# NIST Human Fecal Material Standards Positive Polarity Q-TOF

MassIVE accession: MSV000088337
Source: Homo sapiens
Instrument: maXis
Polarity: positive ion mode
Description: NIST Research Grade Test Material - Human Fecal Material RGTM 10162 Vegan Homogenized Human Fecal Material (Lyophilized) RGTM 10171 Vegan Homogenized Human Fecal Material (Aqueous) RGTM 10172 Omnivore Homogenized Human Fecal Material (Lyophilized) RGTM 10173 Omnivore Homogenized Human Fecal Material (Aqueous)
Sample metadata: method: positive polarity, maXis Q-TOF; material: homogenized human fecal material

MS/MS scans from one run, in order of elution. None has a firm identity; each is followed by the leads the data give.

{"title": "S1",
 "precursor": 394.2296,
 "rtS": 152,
 "ms2": [[120.0780, 100], [86.0947, 71, "C5H12N+"], [136.0737, 65, "C8H10NO+"], [129.1002, 31, "C6H13N2O+"], [183.1111, 30, "C9H15N2O2+"], [182.1277, 22, "C9H16N3O+"], [185.1626, 21, "C10H21N2O+"], [116.0683, 19, "C5H10NO2+"], [167.0793, 18, "C8H11N2O2+"], [110.0690, 17, "C5H8N3+"]]}
Interpretation: Best ion formula, uncertain: C20H32N3O5+.

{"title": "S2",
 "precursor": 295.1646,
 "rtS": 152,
 "ms2": [[129.0999, 100, "C6H13N2O+"], [136.0729, 99], [120.0778, 85], [84.0795, 69, "C5H10N+"], [180.1003, 67, "C10H14NO2+"], [86.0946, 49, "C5H12N+"], [110.0694, 33], [119.0468, 20, "C8H7O+"], [130.0625, 18], [91.0524, 15, "C7H7+"]]}
Interpretation: [M+H]+ of C15H22N2O4; a weak lead is H-Tyr-Leu-OH, CC(C)CC(NC(=O)C(N)Cc1ccc(O)cc1)C(=O)O or something close to it. Class: Carboxylic acids and derivatives.

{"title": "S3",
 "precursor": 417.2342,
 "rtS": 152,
 "ms2": [[86.0948, 100, "C5H12N+"], [201.1219, 82, "C9H17N2O3+"], [129.1000, 52, "C6H13N2O+"], [70.0639, 33, "C4H8N+"], [84.0793, 33, "C5H10N+"], [116.0683, 30], [110.0678, 30], [136.0744, 30, "C8H10NO+"], [120.0776, 29], [159.0760, 28]]}
Interpretation: C18H33N4O7+; most likely C18H32N4O7 as [M+H]+. No structure assigned. This scan alone may not settle the call.
